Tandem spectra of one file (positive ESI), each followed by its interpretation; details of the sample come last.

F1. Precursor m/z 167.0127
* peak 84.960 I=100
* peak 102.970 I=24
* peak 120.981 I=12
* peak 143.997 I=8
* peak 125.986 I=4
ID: Likely calcium adduct ion: CaC5H7N2O2+. (p = 0.89). RT = 4.8 min

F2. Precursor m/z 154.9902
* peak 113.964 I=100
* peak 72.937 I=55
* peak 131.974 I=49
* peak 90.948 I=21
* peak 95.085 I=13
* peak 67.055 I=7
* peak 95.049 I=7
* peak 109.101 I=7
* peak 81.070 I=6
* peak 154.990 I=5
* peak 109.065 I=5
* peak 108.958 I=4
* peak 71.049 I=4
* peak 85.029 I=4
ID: Reads as inorganic or metal-containing ion. (p = 0.80). RT = 4.8 min

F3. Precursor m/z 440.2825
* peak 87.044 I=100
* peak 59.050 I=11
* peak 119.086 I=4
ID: Tentative composition C20H42NO9+. Possibly formed in the source. (p = 0.79). RT = 4.8 min.
Peak formulas, by exact mass: 59.050 C3H7O+ | 87.044 C4H7O2+

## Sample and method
Instrument: Q Exactive
This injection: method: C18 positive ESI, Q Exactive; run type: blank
Study: Amerindians UrbanizationGradient
